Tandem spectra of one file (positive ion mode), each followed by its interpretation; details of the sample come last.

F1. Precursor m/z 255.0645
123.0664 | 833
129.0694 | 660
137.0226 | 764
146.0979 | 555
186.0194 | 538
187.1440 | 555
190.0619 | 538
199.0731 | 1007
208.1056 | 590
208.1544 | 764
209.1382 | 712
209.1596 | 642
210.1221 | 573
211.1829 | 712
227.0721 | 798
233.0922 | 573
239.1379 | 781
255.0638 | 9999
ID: Ion formula probably C15H11O4+. Observed at 2.7 min.

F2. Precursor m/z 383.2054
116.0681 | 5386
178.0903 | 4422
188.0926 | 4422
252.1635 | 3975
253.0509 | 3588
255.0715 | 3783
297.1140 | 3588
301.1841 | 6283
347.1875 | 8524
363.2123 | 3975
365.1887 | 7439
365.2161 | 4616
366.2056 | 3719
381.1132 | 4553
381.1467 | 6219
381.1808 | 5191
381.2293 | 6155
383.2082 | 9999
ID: Ion formula probably C20H31O7+. Some main peaks are unassigned, so the spectrum may be mixed. Observed at 2.7 min.

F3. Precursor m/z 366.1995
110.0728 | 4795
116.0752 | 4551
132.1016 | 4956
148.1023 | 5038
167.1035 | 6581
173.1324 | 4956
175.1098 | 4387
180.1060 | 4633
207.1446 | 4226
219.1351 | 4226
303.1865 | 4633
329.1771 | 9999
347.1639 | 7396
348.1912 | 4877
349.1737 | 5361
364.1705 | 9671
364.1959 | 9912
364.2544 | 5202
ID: Ion formula probably C18H28N3O5+. This scan alone may not settle the call. Observed at 2.7 min.

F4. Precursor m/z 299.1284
107.0502 | 2193 <C7H7O+>
133.0647 | 4228 <C9H9O+>
134.0682 | 641
145.0655 | 518 <C10H9O+>
146.0621 | 467
161.0608 | 1837 <C10H9O2+>
179.0712 | 1553 <C10H11O3+>
181.0530 | 452
187.0777 | 1181
205.0879 | 962
239.1050 | 795 <C16H15O2+ loss of C2H4O2>
253.1153 | 590
263.1124 | 1771
281.1171 | 9999 <C18H17O3+ loss of H2O>
282.1172 | 1341
297.1525 | 568
297.1855 | 445
299.1276 | 1239 <C18H19O4+ precursor>
ID: Tentatively Enterolactone, O=C1OCC(Cc2cccc(O)c2)C1Cc1cccc(O)c1 (C18H18O4, [M+H]+). (p = 0.57). Observed at 2.9 min.
Structure candidates for C18H18O4 [M+H]+, most likely first: Enterolactone, O=C1OCC(Cc2cccc(O)c2)C1Cc1cccc(O)c1 (57%); O=C(O)CCc1ccc2c(c1)CCC(c1ccc(O)cc1)O2 (in silico) (3%); not listed (40%)

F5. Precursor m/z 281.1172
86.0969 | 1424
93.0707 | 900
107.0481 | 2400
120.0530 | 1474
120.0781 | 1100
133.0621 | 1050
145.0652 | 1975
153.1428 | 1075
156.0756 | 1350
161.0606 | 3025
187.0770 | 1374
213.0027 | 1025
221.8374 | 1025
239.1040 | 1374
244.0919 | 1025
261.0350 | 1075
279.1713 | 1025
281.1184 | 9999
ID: By mass alone: 93.0707 C7H9+, 86.0969 C5H12N+. Commonly read as 86.0969 (leucine or isoleucine immonium), though other structures fit. Observed at 2.9 min.

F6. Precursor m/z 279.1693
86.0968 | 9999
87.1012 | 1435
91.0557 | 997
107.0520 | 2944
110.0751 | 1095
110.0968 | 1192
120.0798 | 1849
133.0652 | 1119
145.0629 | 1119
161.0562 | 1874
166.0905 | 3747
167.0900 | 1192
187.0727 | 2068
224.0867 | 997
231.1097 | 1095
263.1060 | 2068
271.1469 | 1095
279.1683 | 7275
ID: Ion C15H23N2O3+, likely [M+H]+ of C15H22N2O3; structure open. Observed at 2.8 min.

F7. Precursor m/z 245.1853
86.0966 | 9643 <C5H12N+>
132.1016 | 868 <C6H14NO2+>
174.8890 | 301
184.0764 | 292
185.1038 | 407
199.1845 | 895
200.1786 | 443
201.0534 | 337
203.0735 | 337
221.1500 | 602
226.1429 | 372
229.2064 | 319
245.1849 | 9999 <C12H25N2O3+ precursor>
ID: Ion C12H25N2O3+, likely [M+H]+ of C12H24N2O3; structure open. Class: Carboxylic acids and derivatives. This scan alone may not settle the call. (p = 0.82). Observed at 2.7 min.
Structure candidates for C12H24N2O3 [M+H]+, most likely first: Leucylleucine, CC(C)CC(N)C(=O)NC(CC(C)C)C(=O)O (19%); H-Leu-Ile-OH, CCC(C)C(NC(=O)C(N)CC(C)C)C(=O)O (9%); H-Ile-Leu-OH, CCC(C)C(N)C(=O)NC(CC(C)C)C(=O)O (3%); not listed (69%)

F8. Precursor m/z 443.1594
116.0716 | 939 <C5H10NO2+>
124.0763 | 1351 <C7H10NO+>
132.0468 | 1042 <C5H10NOS+>
159.0599 | 1544 <C6H11N2OS+>
175.0517 | 1210
180.1048 | 1416 <C7H18NO2S+>
184.0986 | 1351
261.1278 | 3693 <C11H21N2O3S+>
267.1174 | 978
303.1739 | 1943
345.1830 | 9999 <C16H29N2O4S+ loss of H3PO4>
346.1864 | 1222
359.1020 | 3230 <C11H24N2O7PS+ loss of C5H8O>
440.2664 | 1442
441.1600 | 1004
441.1996 | 1595
441.2627 | 2871
443.1614 | 8095 <C16H32N2O8PS+ precursor>
ID: Ion C16H32N2O8PS+, likely [M+H]+ of C16H31N2O8PS; structure open. Class: Carboxylic acids and derivatives. This scan alone may not settle the call. (p = 0.85). Observed at 2.9 min.
Structure candidates for C16H31N2O8PS [M+H]+, most likely first: CCCCC(=O)SCCNC(=O)CCNC(=O)C(O)C(C)(C)COP(=O)(O)O (in silico) (10%); CC(C)CC(=O)SCCNC(=O)CCNC(=O)C(O)C(C)(C)COP(=O)(O)O (in silico) (4%); not listed (86%)

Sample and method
Source: Mus musculus
Mass spectrometer: maXis
Treatment: Streptococcus with PIC
Material: cecum
Project: CalTech murine model autism study
